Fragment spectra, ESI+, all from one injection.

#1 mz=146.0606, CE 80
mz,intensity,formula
41.0389,4,
42.0341,11,C2H4N+ (C7H4O lost)
43.0181,12,C2H3O+ (C7H5N lost)
44.0498,16,
45.0338,4,
46.0654,18,
53.0390,4,
55.0546,100,
56.0498,13,
57.0339,9,C3H5O+ (C6H3N lost)
58.0655,11,
59.0495,18,
67.0547,4,
69.0340,3,
69.0704,4,
72.0450,4,
72.0813,4,
80.0501,3,
81.0340,8,C5H5O+ (C4H3N lost)
82.0657,13,
83.0497,11,
84.0450,3,
84.0813,24,
86.0607,6,
86.0971,4,
91.0548,89,C7H7+ (C2HNO lost)
100.0765,5,
100.1127,10,
101.0603,6,
110.0607,4,
117.0581,21,C8H7N+•
118.0659,85,C8H8N+ (CO lost)
128.0503,12,C9H6N+ (H2O lost)
130.0661,3,
131.0739,7,
146.0610,26,precursor
-> The ion is C9H8NO+.

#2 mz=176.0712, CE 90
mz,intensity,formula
42.0341,12,C2H4N+ (C8H6O2 lost)
43.0182,6,C2H3O+ (C8H7NO lost)
53.0389,6,C4H5+ (C6H5NO2 lost)
55.0183,9,C3H3O+ (C7H7NO lost)
55.0546,57,C4H7+ (C6H3NO2 lost)
56.0498,17,C3H6N+ (C7H4O2 lost)
57.0339,5,C3H5O+ (C7H5NO lost)
58.0655,11,
59.0496,13,
65.0391,6,C5H5+ (C5H5NO2 lost)
67.0547,10,C5H7+ (C5H3NO2 lost)
68.0500,6,C4H6N+ (C6H4O2 lost)
70.0656,100,
72.0812,6,
79.0549,9,C6H7+ (C4H3NO2 lost)
80.0500,8,C5H6N+ (C5H4O2 lost)
83.0497,6,C5H7O+ (C5H3NO lost)
91.0547,16,C7H7+ (C3H3NO2 lost)
93.0579,23,C6H7N+•
94.0657,8,C6H8N+ (C4H2O2 lost)
95.0495,6,C6H7O+ (C4H3NO lost)
98.0607,5,
103.0549,7,C8H7+ (C2H3NO2 lost)
105.0455,5,
106.0658,15,C7H8N+ (C3H2O2 lost)
107.0737,7,
118.0660,14,C8H8N+ (C2H2O2 lost)
119.0737,6,
120.0816,8,C8H10N+ (C2O2 lost)
130.0662,7,C9H8N+ (CH2O2 lost)
132.0816,15,C9H10N+ (CO2 lost)
133.0532,7,
133.0894,8,
134.0974,14,
143.0738,5,
146.0972,10,
-> The ion is C10H10NO2+.

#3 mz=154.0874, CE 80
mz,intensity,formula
41.0389,18,C3H5+ (C5H7NO2 lost)
42.0341,16,C2H4N+ (C6H8O2 lost)
43.0182,27,C2H3O+ (C6H9NO lost)
53.0390,10,C4H5+ (C4H7NO2 lost)
55.0182,12,C3H3O+ (C5H9NO lost)
55.0546,45,C4H7+ (C4H5NO2 lost)
56.0499,31,C3H6N+ (C5H6O2 lost)
65.0391,16,C5H5+ (C3H7NO2 lost)
67.0547,38,C5H7+ (C3H5NO2 lost)
68.0500,19,C4H6N+ (C4H6O2 lost)
69.0341,11,C4H5O+ (C4H7NO lost)
69.0705,16,C5H9+ (C3H3NO2 lost)
70.0657,24,C4H8N+ (C4H4O2 lost)
79.0548,14,C6H7+ (C2H5NO2 lost)
80.0501,35,C5H6N+ (C3H6O2 lost)
81.0704,30,C6H9+ (C2H3NO2 lost)
82.0657,25,C5H8N+ (C3H4O2 lost)
83.0498,9,C5H7O+ (C3H5NO lost)
83.0735,11,
84.0451,12,C4H6NO+ (C4H6O lost)
84.0814,38,C5H10N+ (C3H2O2 lost)
91.0547,12,C7H7+ (CH5NO2 lost)
93.0580,15,C6H7N+•
94.0658,37,C6H8N+ (C2H4O2 lost)
95.0610,100,
96.0452,13,C5H6NO+ (C3H6O lost)
98.0606,16,C5H8NO+ (C3H4O lost)
98.0783,56,
108.0452,14,C6H6NO+ (C2H6O lost)
108.0817,26,C7H10N+ (CH2O2 lost)
110.0609,29,C6H8NO+ (C2H4O lost)
125.0851,21,
126.0559,14,C6H8NO2+ (C2H4 lost)
126.0928,70,C7H12NO+ (CO lost)
136.0767,28,C8H10NO+ (H2O lost)
154.0871,22,precursor
-> The ion is C8H12NO2+.

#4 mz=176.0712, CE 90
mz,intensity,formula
42.0342,10,C2H4N+ (C8H6O2 lost)
43.0182,20,C2H3O+ (C8H7NO lost)
45.0339,11,C2H5O+ (C8H5NO lost)
53.0390,8,C4H5+ (C6H5NO2 lost)
55.0182,11,C3H3O+ (C7H7NO lost)
55.0546,83,C4H7+ (C6H3NO2 lost)
56.0498,23,C3H6N+ (C7H4O2 lost)
58.0656,17,
59.0496,13,
65.0391,12,C5H5+ (C5H5NO2 lost)
67.0548,13,C5H7+ (C5H3NO2 lost)
70.0656,100,
79.0549,16,C6H7+ (C4H3NO2 lost)
80.0501,14,C5H6N+ (C5H4O2 lost)
91.0549,19,C7H7+ (C3H3NO2 lost)
93.0580,17,C6H7N+•
94.0659,18,C6H8N+ (C4H2O2 lost)
95.0497,11,C6H7O+ (C4H3NO lost)
98.0609,8,
103.0550,13,C8H7+ (C2H3NO2 lost)
104.0503,10,C7H6N+ (C3H4O2 lost)
105.0452,8,
106.0659,18,C7H8N+ (C3H2O2 lost)
107.0735,8,
115.0549,8,C9H7+ (CH3NO2 lost)
118.0661,13,C8H8N+ (C2H2O2 lost)
119.0737,10,
120.0817,12,C8H10N+ (C2O2 lost)
130.0662,12,C9H8N+ (CH2O2 lost)
132.0818,30,C9H10N+ (CO2 lost)
133.0531,16,C8H7NO+•
133.0895,9,
134.0974,22,
143.0741,9,
146.0975,21,
148.1130,13,
-> The ion is C10H10NO2+.

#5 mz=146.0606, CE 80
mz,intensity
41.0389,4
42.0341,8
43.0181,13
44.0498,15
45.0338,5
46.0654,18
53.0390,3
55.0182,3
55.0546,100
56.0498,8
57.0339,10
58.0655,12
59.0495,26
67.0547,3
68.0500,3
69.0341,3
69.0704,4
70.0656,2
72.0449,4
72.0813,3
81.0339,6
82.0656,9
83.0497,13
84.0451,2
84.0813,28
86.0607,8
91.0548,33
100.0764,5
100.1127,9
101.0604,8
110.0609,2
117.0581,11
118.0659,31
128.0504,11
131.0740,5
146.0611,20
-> The ion is C9H8NO+.

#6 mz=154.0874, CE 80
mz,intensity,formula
42.0342,16,C2H4N+ (C6H8O2 lost)
43.0182,27,C2H3O+ (C6H9NO lost)
53.0390,13,C4H5+ (C4H7NO2 lost)
55.0182,18,C3H3O+ (C5H9NO lost)
55.0546,46,C4H7+ (C4H5NO2 lost)
56.0499,24,C3H6N+ (C5H6O2 lost)
65.0391,9,C5H5+ (C3H7NO2 lost)
67.0547,21,C5H7+ (C3H5NO2 lost)
68.0499,15,C4H6N+ (C4H6O2 lost)
70.0657,27,C4H8N+ (C4H4O2 lost)
79.0547,17,C6H7+ (C2H5NO2 lost)
80.0501,20,C5H6N+ (C3H6O2 lost)
81.0703,35,C6H9+ (C2H3NO2 lost)
82.0657,19,C5H8N+ (C3H4O2 lost)
83.0609,11,
84.0451,10,C4H6NO+ (C4H6O lost)
84.0814,28,C5H10N+ (C3H2O2 lost)
91.0549,18,C7H7+ (CH5NO2 lost)
92.0501,9,C6H6N+ (C2H6O2 lost)
93.0580,14,C6H7N+•
94.0658,28,C6H8N+ (C2H4O2 lost)
95.0610,100,
95.0862,13,C7H11+ (CHNO2 lost)
96.0451,14,C5H6NO+ (C3H6O lost)
97.0529,11,
98.0608,17,C5H8NO+ (C3H4O lost)
98.0783,20,
108.0451,13,C6H6NO+ (C2H6O lost)
108.0816,29,C7H10N+ (CH2O2 lost)
109.0656,9,C7H9O+ (CH3NO lost)
110.0610,25,C6H8NO+ (C2H4O lost)
111.0687,12,
126.0558,15,C6H8NO2+ (C2H4 lost)
126.0927,22,C7H12NO+ (CO lost)
136.0767,18,C8H10NO+ (H2O lost)
154.0871,16,precursor
-> The ion is C8H12NO2+.

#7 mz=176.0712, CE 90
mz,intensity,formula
41.0388,9,C3H5+ (C7H5NO2 lost)
42.0341,16,C2H4N+ (C8H6O2 lost)
43.0182,22,C2H3O+ (C8H7NO lost)
55.0182,17,C3H3O+ (C7H7NO lost)
55.0546,97,C4H7+ (C6H3NO2 lost)
56.0498,11,C3H6N+ (C7H4O2 lost)
58.0655,23,
59.0496,27,
67.0547,14,C5H7+ (C5H3NO2 lost)
68.0499,15,C4H6N+ (C6H4O2 lost)
70.0656,100,
77.0391,13,C6H5+ (C4H5NO2 lost)
79.0548,16,C6H7+ (C4H3NO2 lost)
80.0500,21,C5H6N+ (C5H4O2 lost)
84.0450,9,C4H6NO+ (C6H4O lost)
84.0813,13,
91.0548,30,C7H7+ (C3H3NO2 lost)
93.0581,14,C6H7N+•
94.0658,14,C6H8N+ (C4H2O2 lost)
95.0499,15,C6H7O+ (C4H3NO lost)
98.0609,10,
103.0550,18,C8H7+ (C2H3NO2 lost)
104.0503,9,C7H6N+ (C3H4O2 lost)
105.0456,9,
105.0707,13,C8H9+ (C2HNO2 lost)
106.0658,20,C7H8N+ (C3H2O2 lost)
117.0582,10,C8H7N+•
118.0661,30,C8H8N+ (C2H2O2 lost)
120.0816,17,C8H10N+ (C2O2 lost)
130.0660,27,C9H8N+ (CH2O2 lost)
132.0818,42,C9H10N+ (CO2 lost)
133.0531,12,C8H7NO+•
133.0894,9,
134.0970,15,
146.0972,32,
148.1131,19,
-> C10H10NO2+; most likely C10H9NO2 as [M+H]+. No structure assigned.

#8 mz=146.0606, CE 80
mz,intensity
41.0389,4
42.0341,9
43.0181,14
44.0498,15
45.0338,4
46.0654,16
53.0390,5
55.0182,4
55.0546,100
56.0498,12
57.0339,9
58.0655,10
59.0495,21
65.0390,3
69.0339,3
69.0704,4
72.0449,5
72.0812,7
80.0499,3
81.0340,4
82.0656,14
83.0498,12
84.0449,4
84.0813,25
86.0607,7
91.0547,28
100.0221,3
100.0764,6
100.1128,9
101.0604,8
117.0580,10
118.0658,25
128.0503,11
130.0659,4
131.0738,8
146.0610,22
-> The ion is C9H8NO+.

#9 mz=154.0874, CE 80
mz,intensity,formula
41.0389,11,C3H5+ (C5H7NO2 lost)
42.0342,17,C2H4N+ (C6H8O2 lost)
43.0182,38,C2H3O+ (C6H9NO lost)
53.0390,18,C4H5+ (C4H7NO2 lost)
55.0183,23,C3H3O+ (C5H9NO lost)
55.0547,30,C4H7+ (C4H5NO2 lost)
56.0499,23,C3H6N+ (C5H6O2 lost)
65.0391,15,C5H5+ (C3H7NO2 lost)
67.0547,22,C5H7+ (C3H5NO2 lost)
68.0498,16,C4H6N+ (C4H6O2 lost)
69.0340,14,C4H5O+ (C4H7NO lost)
69.0704,18,C5H9+ (C3H3NO2 lost)
70.0656,43,C4H8N+ (C4H4O2 lost)
79.0548,17,C6H7+ (C2H5NO2 lost)
80.0500,37,C5H6N+ (C3H6O2 lost)
81.0341,14,C5H5O+ (C3H7NO lost)
81.0705,43,C6H9+ (C2H3NO2 lost)
82.0658,17,C5H8N+ (C3H4O2 lost)
84.0814,27,C5H10N+ (C3H2O2 lost)
91.0550,20,C7H7+ (CH5NO2 lost)
93.0580,25,C6H7N+•
94.0659,26,C6H8N+ (C2H4O2 lost)
95.0610,100,
95.0862,14,C7H11+ (CHNO2 lost)
96.0452,12,C5H6NO+ (C3H6O lost)
98.0607,33,C5H8NO+ (C3H4O lost)
98.0783,16,
108.0451,29,C6H6NO+ (C2H6O lost)
108.0815,27,C7H10N+ (CH2O2 lost)
110.0608,31,C6H8NO+ (C2H4O lost)
111.0687,12,
126.0558,22,C6H8NO2+ (C2H4 lost)
126.0928,27,C7H12NO+ (CO lost)
136.0766,28,C8H10NO+ (H2O lost)
139.0639,13,C7H9NO2+•
154.0873,21,precursor
-> The ion is C8H12NO2+.

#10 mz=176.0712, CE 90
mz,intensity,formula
42.0342,14,C2H4N+ (C8H6O2 lost)
43.0182,22,C2H3O+ (C8H7NO lost)
44.0498,11,C2H6N+ (C8H4O2 lost)
54.0342,13,C3H4N+ (C7H6O2 lost)
55.0182,27,C3H3O+ (C7H7NO lost)
55.0546,97,C4H7+ (C6H3NO2 lost)
56.0499,24,C3H6N+ (C7H4O2 lost)
58.0656,23,
59.0496,15,
67.0547,19,C5H7+ (C5H3NO2 lost)
70.0656,100,
77.0393,9,C6H5+ (C4H5NO2 lost)
79.0549,23,C6H7+ (C4H3NO2 lost)
80.0501,20,C5H6N+ (C5H4O2 lost)
84.0449,11,C4H6NO+ (C6H4O lost)
91.0549,32,C7H7+ (C3H3NO2 lost)
94.0658,16,C6H8N+ (C4H2O2 lost)
95.0497,11,C6H7O+ (C4H3NO lost)
96.0446,10,C5H6NO+ (C5H4O lost)
103.0549,16,C8H7+ (C2H3NO2 lost)
104.0501,11,C7H6N+ (C3H4O2 lost)
105.0455,18,
105.0707,11,C8H9+ (C2HNO2 lost)
106.0658,21,C7H8N+ (C3H2O2 lost)
116.0630,10,C9H8+•
118.0660,36,C8H8N+ (C2H2O2 lost)
119.0739,18,C8H9N+•
120.0814,54,C8H10N+ (C2O2 lost)
130.0659,30,C9H8N+ (CH2O2 lost)
132.0817,40,C9H10N+ (CO2 lost)
133.0531,15,C8H7NO+•
133.0895,12,
134.0970,9,
143.0742,10,
146.0972,21,
148.0775,14,C9H10NO+ (CO lost)
-> The ion is C10H10NO2+.

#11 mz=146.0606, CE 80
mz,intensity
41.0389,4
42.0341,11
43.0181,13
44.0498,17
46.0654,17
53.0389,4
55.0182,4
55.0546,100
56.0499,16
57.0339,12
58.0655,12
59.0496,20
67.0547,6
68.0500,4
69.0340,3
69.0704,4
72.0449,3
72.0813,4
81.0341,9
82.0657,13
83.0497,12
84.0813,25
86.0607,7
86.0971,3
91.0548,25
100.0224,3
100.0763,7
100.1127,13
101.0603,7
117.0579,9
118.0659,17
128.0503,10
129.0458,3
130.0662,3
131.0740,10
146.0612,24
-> The ion is C9H8NO+.

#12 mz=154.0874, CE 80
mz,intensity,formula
41.0389,12,C3H5+ (C5H7NO2 lost)
42.0341,32,C2H4N+ (C6H8O2 lost)
43.0181,31,C2H3O+ (C6H9NO lost)
44.0498,9,C2H6N+ (C6H6O2 lost)
53.0390,21,C4H5+ (C4H7NO2 lost)
55.0183,21,C3H3O+ (C5H9NO lost)
55.0546,33,C4H7+ (C4H5NO2 lost)
56.0499,17,C3H6N+ (C5H6O2 lost)
65.0390,12,C5H5+ (C3H7NO2 lost)
67.0547,29,C5H7+ (C3H5NO2 lost)
68.0262,12,
68.0500,18,C4H6N+ (C4H6O2 lost)
70.0657,49,C4H8N+ (C4H4O2 lost)
79.0549,13,C6H7+ (C2H5NO2 lost)
80.0500,32,C5H6N+ (C3H6O2 lost)
81.0341,19,C5H5O+ (C3H7NO lost)
81.0705,23,C6H9+ (C2H3NO2 lost)
82.0657,26,C5H8N+ (C3H4O2 lost)
84.0449,14,C4H6NO+ (C4H6O lost)
84.0813,21,C5H10N+ (C3H2O2 lost)
91.0549,17,C7H7+ (CH5NO2 lost)
93.0580,13,C6H7N+•
94.0658,25,C6H8N+ (C2H4O2 lost)
95.0610,100,
96.0451,9,C5H6NO+ (C3H6O lost)
98.0608,28,C5H8NO+ (C3H4O lost)
98.0782,10,
108.0450,34,C6H6NO+ (C2H6O lost)
108.0815,25,C7H10N+ (CH2O2 lost)
110.0609,21,C6H8NO+ (C2H4O lost)
111.0685,11,
126.0556,14,C6H8NO2+ (C2H4 lost)
126.0926,18,C7H12NO+ (CO lost)
136.0766,17,C8H10NO+ (H2O lost)
139.0634,9,
154.0873,22,precursor
-> C8H12NO2+; most likely C8H11NO2 as [M+H]+. No structure assigned.

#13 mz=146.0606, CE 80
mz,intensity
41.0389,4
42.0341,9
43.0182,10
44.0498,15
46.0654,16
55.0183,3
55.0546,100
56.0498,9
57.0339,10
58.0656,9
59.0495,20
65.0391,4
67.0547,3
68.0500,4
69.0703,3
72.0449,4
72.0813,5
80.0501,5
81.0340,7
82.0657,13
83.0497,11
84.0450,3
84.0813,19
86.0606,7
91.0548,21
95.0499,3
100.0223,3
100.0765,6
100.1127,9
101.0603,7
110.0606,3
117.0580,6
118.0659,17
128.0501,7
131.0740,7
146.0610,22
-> The ion is C9H8NO+.

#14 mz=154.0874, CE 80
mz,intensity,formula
41.0389,18,C3H5+ (C5H7NO2 lost)
42.0342,25,C2H4N+ (C6H8O2 lost)
43.0182,33,C2H3O+ (C6H9NO lost)
53.0390,23,C4H5+ (C4H7NO2 lost)
55.0183,10,C3H3O+ (C5H9NO lost)
55.0545,41,C4H7+ (C4H5NO2 lost)
56.0499,28,C3H6N+ (C5H6O2 lost)
67.0548,32,C5H7+ (C3H5NO2 lost)
68.0500,23,C4H6N+ (C4H6O2 lost)
69.0340,13,C4H5O+ (C4H7NO lost)
69.0704,10,C5H9+ (C3H3NO2 lost)
70.0656,35,C4H8N+ (C4H4O2 lost)
79.0548,28,C6H7+ (C2H5NO2 lost)
80.0501,19,C5H6N+ (C3H6O2 lost)
81.0340,12,C5H5O+ (C3H7NO lost)
81.0704,30,C6H9+ (C2H3NO2 lost)
82.0657,25,C5H8N+ (C3H4O2 lost)
83.0611,9,
84.0813,17,C5H10N+ (C3H2O2 lost)
91.0549,26,C7H7+ (CH5NO2 lost)
92.0582,10,
93.0580,14,C6H7N+•
94.0659,21,C6H8N+ (C2H4O2 lost)
95.0497,13,C6H7O+ (C2H5NO lost)
95.0609,100,
96.0450,11,C5H6NO+ (C3H6O lost)
98.0608,24,C5H8NO+ (C3H4O lost)
98.0782,10,
105.0455,11,
108.0450,33,C6H6NO+ (C2H6O lost)
108.0816,28,C7H10N+ (CH2O2 lost)
110.0609,17,C6H8NO+ (C2H4O lost)
126.0926,14,C7H12NO+ (CO lost)
136.0766,20,C8H10NO+ (H2O lost)
139.0639,14,C7H9NO2+•
154.0875,20,precursor
-> The ion is C8H12NO2+.

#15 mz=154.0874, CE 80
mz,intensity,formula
42.0342,23,C2H4N+ (C6H8O2 lost)
43.0182,33,C2H3O+ (C6H9NO lost)
53.0390,30,C4H5+ (C4H7NO2 lost)
55.0182,16,C3H3O+ (C5H9NO lost)
55.0545,39,C4H7+ (C4H5NO2 lost)
56.0499,28,C3H6N+ (C5H6O2 lost)
65.0391,16,C5H5+ (C3H7NO2 lost)
67.0547,32,C5H7+ (C3H5NO2 lost)
68.0500,23,C4H6N+ (C4H6O2 lost)
69.0703,14,C5H9+ (C3H3NO2 lost)
70.0656,38,C4H8N+ (C4H4O2 lost)
79.0548,10,C6H7+ (C2H5NO2 lost)
80.0501,19,C5H6N+ (C3H6O2 lost)
81.0704,18,C6H9+ (C2H3NO2 lost)
82.0660,16,C5H8N+ (C3H4O2 lost)
83.0609,11,
84.0451,10,C4H6NO+ (C4H6O lost)
84.0814,15,C5H10N+ (C3H2O2 lost)
91.0549,29,C7H7+ (CH5NO2 lost)
93.0579,10,
94.0658,19,C6H8N+ (C2H4O2 lost)
95.0497,14,C6H7O+ (C2H5NO lost)
95.0609,100,
96.0450,12,C5H6NO+ (C3H6O lost)
98.0606,14,C5H8NO+ (C3H4O lost)
105.0453,11,
108.0452,21,C6H6NO+ (C2H6O lost)
108.0814,37,C7H10N+ (CH2O2 lost)
110.0608,24,C6H8NO+ (C2H4O lost)
121.0892,11,
122.0608,9,C7H8NO+ (CH4O lost)
126.0559,31,C6H8NO2+ (C2H4 lost)
126.0925,15,C7H12NO+ (CO lost)
127.0551,9,
136.0768,29,C8H10NO+ (H2O lost)
154.0882,15,precursor
-> The ion is C8H12NO2+.

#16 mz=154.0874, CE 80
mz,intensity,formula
41.0389,12,C3H5+ (C5H7NO2 lost)
41.9390,7,
42.0341,20,C2H4N+ (C6H8O2 lost)
43.0181,24,C2H3O+ (C6H9NO lost)
53.0389,10,C4H5+ (C4H7NO2 lost)
55.0182,8,C3H3O+ (C5H9NO lost)
55.0547,32,C4H7+ (C4H5NO2 lost)
56.0499,27,C3H6N+ (C5H6O2 lost)
67.0548,38,C5H7+ (C3H5NO2 lost)
68.0500,17,C4H6N+ (C4H6O2 lost)
69.0340,14,C4H5O+ (C4H7NO lost)
69.0705,12,C5H9+ (C3H3NO2 lost)
70.0657,17,C4H8N+ (C4H4O2 lost)
80.0501,23,C5H6N+ (C3H6O2 lost)
81.0704,18,C6H9+ (C2H3NO2 lost)
82.0656,25,C5H8N+ (C3H4O2 lost)
84.0814,13,C5H10N+ (C3H2O2 lost)
91.0549,19,C7H7+ (CH5NO2 lost)
92.0500,12,C6H6N+ (C2H6O2 lost)
93.0581,14,C6H7N+•
94.0657,30,C6H8N+ (C2H4O2 lost)
95.0498,13,C6H7O+ (C2H5NO lost)
95.0610,100,
96.0450,11,C5H6NO+ (C3H6O lost)
98.0608,17,C5H8NO+ (C3H4O lost)
105.0460,8,
108.0451,21,C6H6NO+ (C2H6O lost)
108.0816,31,C7H10N+ (CH2O2 lost)
110.0607,21,C6H8NO+ (C2H4O lost)
126.0559,25,C6H8NO2+ (C2H4 lost)
136.0765,22,C8H10NO+ (H2O lost)
142.1370,7,
154.0876,17,precursor
-> The ion is C8H12NO2+.

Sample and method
Acquired on: Thermo Orbitrap Exploris 480
Study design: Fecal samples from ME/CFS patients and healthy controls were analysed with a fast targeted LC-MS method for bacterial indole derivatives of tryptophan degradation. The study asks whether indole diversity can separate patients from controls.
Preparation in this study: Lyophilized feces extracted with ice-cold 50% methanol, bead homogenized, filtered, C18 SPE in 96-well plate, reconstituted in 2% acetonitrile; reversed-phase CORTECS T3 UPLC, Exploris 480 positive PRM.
Material: feces
Clinical group: ME/CFS patient
Extract: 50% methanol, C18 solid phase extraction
This injection: condition: MECFS
Study: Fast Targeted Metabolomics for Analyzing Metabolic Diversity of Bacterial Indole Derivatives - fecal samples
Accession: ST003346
